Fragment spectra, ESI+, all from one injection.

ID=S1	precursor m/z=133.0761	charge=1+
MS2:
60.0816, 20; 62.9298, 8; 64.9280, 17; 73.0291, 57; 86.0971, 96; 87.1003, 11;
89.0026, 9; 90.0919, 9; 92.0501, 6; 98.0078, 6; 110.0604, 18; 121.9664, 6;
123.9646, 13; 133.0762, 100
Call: Ion formula probably C8H9N2+. This spectrum alone may not be enough to confirm it. Some main peaks are unassigned, so the spectrum may be mixed. Elutes at 350 s.

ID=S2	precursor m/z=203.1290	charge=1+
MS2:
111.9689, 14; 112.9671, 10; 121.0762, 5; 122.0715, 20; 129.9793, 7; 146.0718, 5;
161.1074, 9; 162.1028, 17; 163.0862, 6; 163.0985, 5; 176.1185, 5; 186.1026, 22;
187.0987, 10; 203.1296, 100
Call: Ion formula probably C11H15N4+. Another ion of the same compound would help confirm this. Elutes at 350 s.
Fragment ions: 203.1296: precursor; 187.0987: C10H11N4+ (CH4 lost); 186.1026: C11H12N3+ (NH3 lost); 176.1185: C10H14N3+ (HCN lost); 163.0985: C8H11N4+ (C3H4 lost); 162.1028: C9H12N3+ (C2H3N lost); 161.1074: C10H13N2+ (CH2N2 lost); 146.0718: C8H8N3+ (C3H7N lost); 122.0715: C6H8N3+ (C5H7N lost); 121.0762: C7H9N2+ (C4H6N2 lost)

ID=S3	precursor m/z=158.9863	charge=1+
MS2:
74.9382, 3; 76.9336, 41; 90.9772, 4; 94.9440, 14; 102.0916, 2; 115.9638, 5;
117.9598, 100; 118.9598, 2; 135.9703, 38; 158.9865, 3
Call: Likely inorganic or metal-containing ion. Elutes at 356 s.

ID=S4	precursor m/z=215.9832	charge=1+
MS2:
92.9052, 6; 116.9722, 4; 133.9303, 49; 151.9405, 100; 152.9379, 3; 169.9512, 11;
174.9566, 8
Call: Likely inorganic or metal-containing ion. Elutes at 358 s.

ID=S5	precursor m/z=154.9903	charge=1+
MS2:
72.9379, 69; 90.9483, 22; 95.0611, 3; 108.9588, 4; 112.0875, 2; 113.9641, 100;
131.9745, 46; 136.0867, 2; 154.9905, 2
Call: Likely inorganic or metal-containing ion. Elutes at 354 s.

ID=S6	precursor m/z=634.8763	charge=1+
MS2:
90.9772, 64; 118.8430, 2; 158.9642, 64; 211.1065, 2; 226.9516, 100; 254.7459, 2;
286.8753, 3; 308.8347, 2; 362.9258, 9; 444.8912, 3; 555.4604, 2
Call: Likely inorganic or metal-containing ion. Elutes at 352 s.

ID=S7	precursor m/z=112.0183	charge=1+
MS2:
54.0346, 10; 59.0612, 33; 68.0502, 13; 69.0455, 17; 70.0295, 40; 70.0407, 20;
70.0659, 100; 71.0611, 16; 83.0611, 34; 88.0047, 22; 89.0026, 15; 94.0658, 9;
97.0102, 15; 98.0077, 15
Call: Unknown. Elutes at 347 s.

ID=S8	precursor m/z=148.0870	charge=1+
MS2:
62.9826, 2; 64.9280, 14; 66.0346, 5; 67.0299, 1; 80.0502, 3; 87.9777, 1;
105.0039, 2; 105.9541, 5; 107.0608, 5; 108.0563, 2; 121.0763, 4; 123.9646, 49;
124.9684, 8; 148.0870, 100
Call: Ion formula probably C8H10N3+. Elutes at 348 s.

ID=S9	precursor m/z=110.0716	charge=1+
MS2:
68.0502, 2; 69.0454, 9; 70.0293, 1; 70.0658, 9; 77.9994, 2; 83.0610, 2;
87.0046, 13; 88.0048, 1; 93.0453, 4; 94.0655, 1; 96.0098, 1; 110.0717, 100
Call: Composition C5H8N3+; not identified further. Elutes at 349 s.
Fragment ions: 110.0717: precursor; 93.0453: C5H5N2+ (NH3 lost); 83.0610: C4H7N2+ (HCN lost); 70.0658: C4H8N+ (CN2 lost); 69.0454: C3H5N2+ (C2H3N lost); 68.0502: C4H6N+ (CH2N2 lost)

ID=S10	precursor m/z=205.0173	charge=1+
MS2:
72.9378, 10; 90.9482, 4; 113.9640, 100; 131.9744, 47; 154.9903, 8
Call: Likely inorganic or metal-containing ion. Elutes at 356 s.

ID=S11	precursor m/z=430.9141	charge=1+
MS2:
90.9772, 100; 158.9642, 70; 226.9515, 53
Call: Reads as salt cluster ion (C6H6O12Na7+). Elutes at 348 s.

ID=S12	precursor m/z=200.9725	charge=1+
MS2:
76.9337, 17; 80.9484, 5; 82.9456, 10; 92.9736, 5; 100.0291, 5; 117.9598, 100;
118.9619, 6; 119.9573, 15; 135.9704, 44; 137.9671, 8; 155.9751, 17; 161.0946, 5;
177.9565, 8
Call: Likely inorganic or metal-containing ion. Elutes at 356 s.

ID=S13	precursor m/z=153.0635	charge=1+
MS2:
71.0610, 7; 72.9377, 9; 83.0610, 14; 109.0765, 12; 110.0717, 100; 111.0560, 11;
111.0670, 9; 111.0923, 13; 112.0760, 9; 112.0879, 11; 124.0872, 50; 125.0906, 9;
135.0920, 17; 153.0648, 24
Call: Low-mass fragments fit 111.0670 C4H7N4+, 111.0560 C5H7N2O+, 83.0610 C4H7N2+, 71.0610 C3H7N2+. Elutes at 346 s.

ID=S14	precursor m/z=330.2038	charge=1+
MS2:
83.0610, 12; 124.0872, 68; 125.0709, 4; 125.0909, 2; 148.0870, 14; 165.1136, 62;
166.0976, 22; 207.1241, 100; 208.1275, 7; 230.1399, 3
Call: Low-mass fragments fit 124.0872 C6H10N3+, 83.0610 C4H7N2+. Elutes at 351 s.

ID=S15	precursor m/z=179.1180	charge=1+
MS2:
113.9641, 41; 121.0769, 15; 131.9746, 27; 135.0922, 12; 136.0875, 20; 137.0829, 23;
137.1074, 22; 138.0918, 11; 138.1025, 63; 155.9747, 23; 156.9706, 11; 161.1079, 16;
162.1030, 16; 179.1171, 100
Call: Neutral losses: H2O to 161.1079, C2H2O to 137.1074. Low-mass fragments fit 161.1079 C10H13N2+, 138.0918 C8H12NO+, 137.0829 C6H9N4+, 136.0875 C7H10N3+, 135.0922 C8H11N2+, 121.0769 C7H9N2+. Elutes at 346 s.

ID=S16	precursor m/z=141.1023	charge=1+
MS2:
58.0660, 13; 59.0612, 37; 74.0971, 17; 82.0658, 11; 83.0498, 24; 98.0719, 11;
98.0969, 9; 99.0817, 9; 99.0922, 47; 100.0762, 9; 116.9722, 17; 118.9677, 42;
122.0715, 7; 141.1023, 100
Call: Ion C7H13N2O+, likely [M+H]+ of C7H12N2O; structure open. Elutes at 350 s.
Fragment ions: 141.1023: precursor; 100.0762: C5H10NO+ (C2H3N lost); 99.0922: C5H11N2+ (C2H2O lost); 99.0817: C6H11O+ (CH2N2 lost); 98.0969: C6H12N+ (HNCO lost); 83.0498: C5H7O+ (C2H6N2 lost); 82.0658: C5H8N+ (C2H5NO lost); 74.0971: C4H12N+ (C3HNO lost); 59.0612: C2H7N2+ (C5H6O lost); 58.0660: C3H8N+ (C4H5NO lost)

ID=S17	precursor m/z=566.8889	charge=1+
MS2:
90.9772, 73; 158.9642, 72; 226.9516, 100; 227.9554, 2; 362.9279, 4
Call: Likely inorganic or metal-containing ion. Elutes at 351 s.

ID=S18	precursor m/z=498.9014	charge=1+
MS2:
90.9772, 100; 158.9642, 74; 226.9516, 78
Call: Reads as salt cluster ion (C7H3O10F6Na6+). Elutes at 351 s.

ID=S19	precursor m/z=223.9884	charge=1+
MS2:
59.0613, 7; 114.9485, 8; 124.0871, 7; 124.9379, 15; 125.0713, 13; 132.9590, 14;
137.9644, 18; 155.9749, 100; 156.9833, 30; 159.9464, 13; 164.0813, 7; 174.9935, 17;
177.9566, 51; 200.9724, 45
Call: Likely inorganic or metal-containing ion. Elutes at 352 s.

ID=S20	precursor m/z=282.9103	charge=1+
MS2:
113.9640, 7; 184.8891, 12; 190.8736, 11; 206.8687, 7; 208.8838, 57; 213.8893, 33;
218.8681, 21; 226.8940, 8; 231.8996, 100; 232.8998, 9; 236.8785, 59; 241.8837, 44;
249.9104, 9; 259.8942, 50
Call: Likely inorganic or metal-containing ion. Elutes at 357 s.

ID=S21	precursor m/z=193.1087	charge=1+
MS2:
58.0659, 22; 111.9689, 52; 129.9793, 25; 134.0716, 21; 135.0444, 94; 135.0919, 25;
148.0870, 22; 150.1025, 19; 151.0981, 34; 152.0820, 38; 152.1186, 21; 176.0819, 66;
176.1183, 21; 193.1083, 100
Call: Composition C9H13N4O+; not identified further. Another ion of the same compound would help confirm this. Elutes at 353 s.
Fragment ions: 193.1083: precursor; 176.0819: C9H10N3O+ (NH3 lost); 152.0820: C7H10N3O+ (C2H3N lost); 151.0981: C7H11N4+ (C2H2O lost); 150.1025: C8H12N3+ (HNCO lost); 148.0870: C8H10N3+ (CH3NO lost); 135.0919: C8H11N2+ (CH2N2O lost); 134.0716: C7H8N3+ (C2H5NO lost); 58.0659: C3H8N+

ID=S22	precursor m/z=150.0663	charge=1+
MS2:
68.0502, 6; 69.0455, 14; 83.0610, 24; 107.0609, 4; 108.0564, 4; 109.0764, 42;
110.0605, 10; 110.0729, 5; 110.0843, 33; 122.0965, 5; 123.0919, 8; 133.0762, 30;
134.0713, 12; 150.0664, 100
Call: Ion formula probably C7H8N3O+. Elutes at 348 s.

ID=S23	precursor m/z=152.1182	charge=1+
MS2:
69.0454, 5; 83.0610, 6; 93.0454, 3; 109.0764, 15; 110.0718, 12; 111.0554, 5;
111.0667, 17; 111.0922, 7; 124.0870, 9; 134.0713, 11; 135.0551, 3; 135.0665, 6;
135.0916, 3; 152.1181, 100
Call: Ion formula probably C8H14N3+. Elutes at 351 s.
Fragment ions: 152.1181: precursor; 135.0916: C8H11N2+ (NH3 lost); 124.0870: C6H10N3+ (C2H4 lost); 111.0922: C6H11N2+ (C2H3N lost); 110.0718: C5H8N3+ (C3H6 lost); 109.0764: C6H9N2+ (C2H5N lost); 93.0454: C5H5N2+ (C3H9N lost); 83.0610: C4H7N2+ (C4H7N lost); 69.0454: C3H5N2+ (C5H9N lost)

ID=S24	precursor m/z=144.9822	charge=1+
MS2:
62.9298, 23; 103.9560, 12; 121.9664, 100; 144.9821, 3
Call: Likely inorganic or metal-containing ion. Elutes at 349 s.

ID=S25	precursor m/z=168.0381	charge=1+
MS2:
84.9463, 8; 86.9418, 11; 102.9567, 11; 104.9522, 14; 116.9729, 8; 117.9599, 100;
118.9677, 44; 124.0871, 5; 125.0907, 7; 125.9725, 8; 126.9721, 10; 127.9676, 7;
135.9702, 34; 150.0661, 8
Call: Likely inorganic or metal-containing ion. A better scan would help confirm this. Elutes at 358 s.

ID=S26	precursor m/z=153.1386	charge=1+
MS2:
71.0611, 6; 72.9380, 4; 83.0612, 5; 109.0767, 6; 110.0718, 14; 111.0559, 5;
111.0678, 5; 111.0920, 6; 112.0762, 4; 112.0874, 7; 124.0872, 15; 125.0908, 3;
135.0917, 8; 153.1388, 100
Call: Ion formula probably C9H17N2+. A better scan would help confirm this. Elutes at 347 s.

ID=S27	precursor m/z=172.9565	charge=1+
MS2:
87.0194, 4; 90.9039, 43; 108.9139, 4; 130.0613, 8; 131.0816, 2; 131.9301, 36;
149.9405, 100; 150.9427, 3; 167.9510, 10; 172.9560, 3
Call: Likely inorganic or metal-containing ion. Elutes at 355 s.

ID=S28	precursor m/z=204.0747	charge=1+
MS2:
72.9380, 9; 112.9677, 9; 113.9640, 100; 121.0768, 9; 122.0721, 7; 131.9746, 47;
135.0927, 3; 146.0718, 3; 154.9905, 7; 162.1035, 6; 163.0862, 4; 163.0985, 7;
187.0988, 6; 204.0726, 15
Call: Ion formula probably C8H11N3NaO2+. Another ion of the same compound would help confirm this. Some main peaks are unassigned, so the spectrum may be mixed. Elutes at 345 s.

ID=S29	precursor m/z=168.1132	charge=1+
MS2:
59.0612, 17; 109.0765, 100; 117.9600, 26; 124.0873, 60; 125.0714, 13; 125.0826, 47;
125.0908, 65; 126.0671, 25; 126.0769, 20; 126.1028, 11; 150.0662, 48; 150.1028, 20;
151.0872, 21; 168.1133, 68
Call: Ion C8H14N3O+, likely [M+H]+ of C8H13N3O; structure open. Elutes at 353 s.
Fragment ions: 168.1133: precursor; 151.0872: C8H11N2O+ (NH3 lost); 150.1028: C8H12N3+ (H2O lost); 126.1028: C6H12N3+ (C2H2O lost); 126.0671: C5H8N3O+ (C3H6 lost); 125.0714: C6H9N2O+ (C2H5N lost); 124.0873: C6H10N3+ (C2H4O lost); 109.0765: C6H9N2+ (C2H5NO lost); 59.0612: C2H7N2+

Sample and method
MS platform: Q Exactive
Study design: Serum from mice infected with lymphocytic choriomeningitis virus (LCMV) was profiled by untargeted LC-MS/MS. Runs include infected serum samples plus blanks, washes and standard mixes.
Run details: method: C18 RP UHPLC, Q Exactive, positive mode; run type: blank
Title: Lab Serum Samples 11122019
